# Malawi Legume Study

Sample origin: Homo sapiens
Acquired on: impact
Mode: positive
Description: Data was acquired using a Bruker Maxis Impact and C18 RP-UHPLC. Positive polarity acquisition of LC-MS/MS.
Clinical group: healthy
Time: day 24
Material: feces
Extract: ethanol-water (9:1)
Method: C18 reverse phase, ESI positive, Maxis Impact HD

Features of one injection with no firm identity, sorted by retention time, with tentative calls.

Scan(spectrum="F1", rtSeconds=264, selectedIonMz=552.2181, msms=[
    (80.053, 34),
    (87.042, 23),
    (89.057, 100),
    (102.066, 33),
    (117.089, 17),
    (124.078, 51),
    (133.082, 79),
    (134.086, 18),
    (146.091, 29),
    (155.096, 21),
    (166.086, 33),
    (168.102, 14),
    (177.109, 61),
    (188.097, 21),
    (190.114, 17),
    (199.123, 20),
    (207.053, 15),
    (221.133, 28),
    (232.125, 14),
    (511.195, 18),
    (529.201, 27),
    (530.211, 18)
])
By mass alone: 146.091 C5H12N3O2+, 102.066 C3H8N3O+. Formula: undetermined. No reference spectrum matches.

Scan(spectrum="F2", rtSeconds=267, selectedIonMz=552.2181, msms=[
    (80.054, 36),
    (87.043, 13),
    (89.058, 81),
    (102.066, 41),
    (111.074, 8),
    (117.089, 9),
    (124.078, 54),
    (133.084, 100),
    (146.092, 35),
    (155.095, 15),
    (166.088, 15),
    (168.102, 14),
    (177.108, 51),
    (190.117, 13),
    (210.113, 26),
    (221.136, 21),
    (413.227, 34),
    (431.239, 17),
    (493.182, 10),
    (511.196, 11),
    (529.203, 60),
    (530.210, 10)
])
By mass alone: 166.088 C9H12NO2+, 87.043 C4H7O2+. Formula: undetermined. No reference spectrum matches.

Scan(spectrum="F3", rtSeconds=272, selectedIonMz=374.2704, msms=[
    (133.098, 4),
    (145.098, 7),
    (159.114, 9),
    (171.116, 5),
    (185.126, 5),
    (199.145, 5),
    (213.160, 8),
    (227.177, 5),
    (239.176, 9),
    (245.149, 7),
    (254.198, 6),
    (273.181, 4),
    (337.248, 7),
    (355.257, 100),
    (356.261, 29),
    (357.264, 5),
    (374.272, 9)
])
Tentative composition C23H36NO3+. A better scan would help confirm this. Some main peaks are unassigned, so the spectrum may be mixed.

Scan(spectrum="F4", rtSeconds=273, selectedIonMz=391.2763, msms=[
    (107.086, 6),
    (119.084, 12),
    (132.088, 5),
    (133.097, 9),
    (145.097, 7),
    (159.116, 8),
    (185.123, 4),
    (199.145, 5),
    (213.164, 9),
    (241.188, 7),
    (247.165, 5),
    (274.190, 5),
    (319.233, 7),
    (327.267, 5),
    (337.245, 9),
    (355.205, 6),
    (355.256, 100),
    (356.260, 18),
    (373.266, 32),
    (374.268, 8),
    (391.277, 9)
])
Precursor loses H2O to 373.266, 2 H2O to 355.256. By mass alone: 107.086 C8H11+. Formula: undetermined. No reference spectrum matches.

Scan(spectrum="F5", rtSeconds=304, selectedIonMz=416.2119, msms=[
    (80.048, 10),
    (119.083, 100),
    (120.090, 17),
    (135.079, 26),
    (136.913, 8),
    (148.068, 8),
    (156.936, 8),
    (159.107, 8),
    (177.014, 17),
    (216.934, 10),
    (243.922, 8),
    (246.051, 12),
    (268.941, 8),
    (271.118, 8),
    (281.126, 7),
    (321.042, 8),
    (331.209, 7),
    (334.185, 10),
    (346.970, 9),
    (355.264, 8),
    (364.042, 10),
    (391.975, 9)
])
Formula: undetermined. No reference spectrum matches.

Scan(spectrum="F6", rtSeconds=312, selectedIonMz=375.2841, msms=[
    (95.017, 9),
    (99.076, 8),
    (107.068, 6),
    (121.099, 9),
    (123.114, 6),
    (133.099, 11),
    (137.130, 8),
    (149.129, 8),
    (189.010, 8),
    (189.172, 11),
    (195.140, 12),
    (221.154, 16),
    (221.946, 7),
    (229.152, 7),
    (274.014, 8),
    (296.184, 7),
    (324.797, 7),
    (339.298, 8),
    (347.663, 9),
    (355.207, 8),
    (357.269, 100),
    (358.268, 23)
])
Formula: undetermined. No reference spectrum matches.

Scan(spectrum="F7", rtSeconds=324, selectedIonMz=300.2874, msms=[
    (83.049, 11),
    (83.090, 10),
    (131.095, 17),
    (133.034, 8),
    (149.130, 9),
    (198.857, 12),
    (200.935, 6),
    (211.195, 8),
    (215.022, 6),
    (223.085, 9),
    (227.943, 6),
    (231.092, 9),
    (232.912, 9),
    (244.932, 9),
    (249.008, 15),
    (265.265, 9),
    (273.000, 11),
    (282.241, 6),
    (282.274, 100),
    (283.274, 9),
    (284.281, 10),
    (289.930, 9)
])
Composition C18H38NO2+; not identified further. A better scan would help confirm this.

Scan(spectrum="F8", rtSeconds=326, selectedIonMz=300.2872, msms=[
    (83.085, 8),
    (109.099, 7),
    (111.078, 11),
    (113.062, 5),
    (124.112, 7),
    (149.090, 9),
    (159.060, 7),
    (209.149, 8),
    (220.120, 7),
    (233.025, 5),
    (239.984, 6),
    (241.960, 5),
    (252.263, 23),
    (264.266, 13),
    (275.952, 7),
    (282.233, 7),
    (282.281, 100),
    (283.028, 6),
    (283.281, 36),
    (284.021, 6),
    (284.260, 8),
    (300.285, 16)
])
Likely formula C18H37NO2 ([M+H]+, ion C18H38NO2+). A better scan would help confirm this. Estimated probability 0.71.
Ranked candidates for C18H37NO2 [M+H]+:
8% 3-dehydro-sphinganine, CCCCCCCCCCCCCCCC(=O)C(N)CO
92% other
Fragment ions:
m/z 83.085 C6H11+
m/z 124.112 C8H14N+ loss of C10H24O2
m/z 282.281 C18H36NO+ loss of H2O
m/z 284.260 C17H34NO2+ loss of CH4

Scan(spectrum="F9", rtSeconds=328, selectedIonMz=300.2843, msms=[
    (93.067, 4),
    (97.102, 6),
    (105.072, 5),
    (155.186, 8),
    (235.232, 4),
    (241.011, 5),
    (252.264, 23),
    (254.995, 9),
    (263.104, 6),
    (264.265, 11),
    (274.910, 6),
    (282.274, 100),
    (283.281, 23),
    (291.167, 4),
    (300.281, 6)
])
Precursor loses H2O to 282.274. By mass alone: 97.102 C7H13+. Formula: undetermined. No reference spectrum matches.

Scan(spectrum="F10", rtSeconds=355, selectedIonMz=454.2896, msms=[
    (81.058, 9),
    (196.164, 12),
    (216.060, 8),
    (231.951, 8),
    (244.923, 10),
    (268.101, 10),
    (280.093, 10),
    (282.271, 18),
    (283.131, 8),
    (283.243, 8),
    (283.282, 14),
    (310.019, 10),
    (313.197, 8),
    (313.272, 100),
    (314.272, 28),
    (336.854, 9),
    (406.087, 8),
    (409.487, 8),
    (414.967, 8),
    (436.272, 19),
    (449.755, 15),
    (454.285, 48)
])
Composition C21H45NO7P+; not identified further. A better scan would help confirm this.

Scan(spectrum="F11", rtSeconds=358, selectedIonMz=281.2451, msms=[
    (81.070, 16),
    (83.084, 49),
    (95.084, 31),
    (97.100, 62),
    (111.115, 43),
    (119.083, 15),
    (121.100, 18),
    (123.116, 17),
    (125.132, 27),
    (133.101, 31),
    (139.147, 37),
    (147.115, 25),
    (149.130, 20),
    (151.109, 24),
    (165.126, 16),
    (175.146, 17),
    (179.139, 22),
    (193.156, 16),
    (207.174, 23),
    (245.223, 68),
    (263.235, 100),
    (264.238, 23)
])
Precursor loses H2O to 263.235, 2 H2O to 245.223. By mass alone: 139.147 C10H19+, 81.070 C6H9+. Formula: undetermined. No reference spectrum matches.

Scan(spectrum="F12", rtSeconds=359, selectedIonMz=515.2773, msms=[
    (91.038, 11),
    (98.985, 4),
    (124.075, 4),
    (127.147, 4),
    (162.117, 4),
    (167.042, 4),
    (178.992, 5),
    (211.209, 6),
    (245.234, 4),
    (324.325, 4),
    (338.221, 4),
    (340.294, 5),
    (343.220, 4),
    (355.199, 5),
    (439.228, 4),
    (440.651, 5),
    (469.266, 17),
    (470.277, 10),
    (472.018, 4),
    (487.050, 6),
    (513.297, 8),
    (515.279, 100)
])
Tentative composition C24H45NaO8P+. Another ion of the same compound would help confirm this.

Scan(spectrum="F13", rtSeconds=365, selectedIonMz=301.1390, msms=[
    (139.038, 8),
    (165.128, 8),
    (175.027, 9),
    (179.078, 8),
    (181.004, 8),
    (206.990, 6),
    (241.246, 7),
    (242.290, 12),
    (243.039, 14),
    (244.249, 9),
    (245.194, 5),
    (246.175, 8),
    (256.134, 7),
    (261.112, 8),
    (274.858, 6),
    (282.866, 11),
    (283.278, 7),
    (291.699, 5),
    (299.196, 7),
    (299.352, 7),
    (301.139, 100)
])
Tentative composition C16H22NaO4+. A better scan would help confirm this.

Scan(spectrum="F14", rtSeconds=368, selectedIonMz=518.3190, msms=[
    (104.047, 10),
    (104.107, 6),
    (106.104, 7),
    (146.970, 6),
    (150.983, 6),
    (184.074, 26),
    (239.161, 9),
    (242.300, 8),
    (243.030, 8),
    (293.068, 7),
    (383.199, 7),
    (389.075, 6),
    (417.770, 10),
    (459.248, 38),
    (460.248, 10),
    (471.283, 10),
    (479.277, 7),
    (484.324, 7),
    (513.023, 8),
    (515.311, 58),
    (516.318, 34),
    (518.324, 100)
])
Composition C24H50NNaO7P+; not identified further. A better scan would help confirm this.

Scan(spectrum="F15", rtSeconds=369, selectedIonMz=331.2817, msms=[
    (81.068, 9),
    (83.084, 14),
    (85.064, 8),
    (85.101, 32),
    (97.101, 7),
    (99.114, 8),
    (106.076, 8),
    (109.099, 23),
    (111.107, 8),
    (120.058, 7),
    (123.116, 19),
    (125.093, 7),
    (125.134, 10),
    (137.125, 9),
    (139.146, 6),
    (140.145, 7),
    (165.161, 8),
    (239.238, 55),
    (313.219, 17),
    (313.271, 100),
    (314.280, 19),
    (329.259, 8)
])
Composition C19H39O4+; not identified further. A better scan would help confirm this.

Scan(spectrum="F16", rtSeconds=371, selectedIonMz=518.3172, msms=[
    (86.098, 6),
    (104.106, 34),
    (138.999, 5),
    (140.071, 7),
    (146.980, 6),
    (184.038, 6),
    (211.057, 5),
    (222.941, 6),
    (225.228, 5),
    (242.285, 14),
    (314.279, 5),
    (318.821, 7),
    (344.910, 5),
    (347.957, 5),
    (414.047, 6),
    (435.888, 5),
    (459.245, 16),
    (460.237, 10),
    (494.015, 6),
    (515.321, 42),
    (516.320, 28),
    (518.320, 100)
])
Precursor loses C3H9N to 459.245. By mass alone: 140.071 C7H10NO2+, 104.106 C5H14NO+. Commonly read as 104.106 (choline), though other structures fit. Formula: undetermined. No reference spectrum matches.

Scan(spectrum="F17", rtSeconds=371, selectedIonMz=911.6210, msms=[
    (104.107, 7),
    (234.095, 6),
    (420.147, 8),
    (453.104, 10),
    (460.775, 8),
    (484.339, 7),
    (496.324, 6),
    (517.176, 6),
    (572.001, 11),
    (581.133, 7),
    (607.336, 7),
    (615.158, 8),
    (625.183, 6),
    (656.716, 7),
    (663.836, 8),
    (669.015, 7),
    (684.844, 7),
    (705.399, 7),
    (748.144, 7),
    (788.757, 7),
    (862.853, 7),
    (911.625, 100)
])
Composition C45H92NaO16+; not identified further. Another ion of the same compound would help confirm this.

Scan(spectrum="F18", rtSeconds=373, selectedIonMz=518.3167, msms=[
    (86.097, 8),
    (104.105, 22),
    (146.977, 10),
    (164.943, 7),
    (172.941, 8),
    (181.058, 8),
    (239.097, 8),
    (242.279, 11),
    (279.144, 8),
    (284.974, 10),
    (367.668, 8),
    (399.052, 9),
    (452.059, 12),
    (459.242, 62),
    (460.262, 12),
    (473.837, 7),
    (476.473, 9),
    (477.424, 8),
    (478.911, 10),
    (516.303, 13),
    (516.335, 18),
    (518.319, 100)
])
Precursor loses C3H9N to 459.242. By mass alone: 86.097 C5H12N+. Formula: undetermined. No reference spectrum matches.

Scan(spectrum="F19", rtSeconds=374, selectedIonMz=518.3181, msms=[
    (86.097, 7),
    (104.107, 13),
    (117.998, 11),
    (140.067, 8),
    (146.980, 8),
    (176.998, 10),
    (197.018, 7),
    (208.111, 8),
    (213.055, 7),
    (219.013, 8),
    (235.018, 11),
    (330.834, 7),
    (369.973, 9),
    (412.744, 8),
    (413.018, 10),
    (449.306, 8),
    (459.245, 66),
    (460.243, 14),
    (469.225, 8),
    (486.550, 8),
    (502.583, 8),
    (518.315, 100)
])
Precursor loses C3H9N to 459.245. By mass alone: 104.107 C5H14NO+, 86.097 C5H12N+. Commonly read as 104.107 (choline), though other structures fit. Tentative formulas, best first: C24H50NNaO7P+ (score 0.17, explains 69%). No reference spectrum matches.

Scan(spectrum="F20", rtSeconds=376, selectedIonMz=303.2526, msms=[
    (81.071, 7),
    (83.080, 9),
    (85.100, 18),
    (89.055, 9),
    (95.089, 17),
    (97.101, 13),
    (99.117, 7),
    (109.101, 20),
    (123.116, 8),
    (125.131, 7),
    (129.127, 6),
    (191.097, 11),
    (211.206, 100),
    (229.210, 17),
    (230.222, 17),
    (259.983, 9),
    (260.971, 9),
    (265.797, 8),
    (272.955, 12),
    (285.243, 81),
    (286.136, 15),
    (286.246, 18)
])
Tentatively the lipid MG 14:0 (C17H34O4, [M+H]+). A better scan would help confirm this. Estimated probability 0.52.
Fragment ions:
m/z 85.100 C6H13+
m/z 97.101 C7H13+
m/z 99.117 C7H15+
m/z 109.101 C8H13+ loss of C9H22O4
m/z 123.116 C9H15+ loss of C8H20O4
m/z 125.131 C9H17+ loss of C8H18O4
m/z 129.127 C8H17O+ loss of C9H18O3
m/z 211.206 C14H27O+ loss of C3H8O3
m/z 285.243 C17H33O3+ loss of H2O

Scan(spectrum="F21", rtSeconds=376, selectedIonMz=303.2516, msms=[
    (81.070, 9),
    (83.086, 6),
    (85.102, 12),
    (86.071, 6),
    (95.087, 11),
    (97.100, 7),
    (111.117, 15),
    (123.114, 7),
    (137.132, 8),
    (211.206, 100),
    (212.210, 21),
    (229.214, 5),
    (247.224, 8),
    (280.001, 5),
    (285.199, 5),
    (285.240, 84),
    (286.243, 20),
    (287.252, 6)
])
Composition C17H35O4+; not identified further. A better scan would help confirm this.

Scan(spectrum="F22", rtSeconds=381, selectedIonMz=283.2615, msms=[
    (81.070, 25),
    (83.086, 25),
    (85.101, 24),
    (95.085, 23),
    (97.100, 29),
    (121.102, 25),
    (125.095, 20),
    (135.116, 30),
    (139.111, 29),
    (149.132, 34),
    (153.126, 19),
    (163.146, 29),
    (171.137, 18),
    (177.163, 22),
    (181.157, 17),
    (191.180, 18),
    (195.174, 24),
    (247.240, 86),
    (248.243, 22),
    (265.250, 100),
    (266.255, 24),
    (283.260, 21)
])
Composition C18H35O2+; not identified further. Estimated probability 1.00.
Fragment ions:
m/z 81.070 C6H9+
m/z 83.086 C6H11+
m/z 85.101 C6H13+ loss of C12H22O2
m/z 95.085 C7H11+ loss of C11H24O2
m/z 97.100 C7H13+ loss of C11H22O2
m/z 121.102 C9H13+ loss of C9H22O2
m/z 125.095 C8H13O+ loss of C10H22O
m/z 135.116 C10H15+ loss of C8H20O2
m/z 139.111 C9H15O+ loss of C9H20O
m/z 149.132 C11H17+ loss of C7H18O2
m/z 171.137 C10H19O2+ loss of C8H16
m/z 195.174 C13H23O+ loss of C5H12O
m/z 247.240 C18H31+ loss of 2 H2O
m/z 283.260 C18H35O2+ precursor
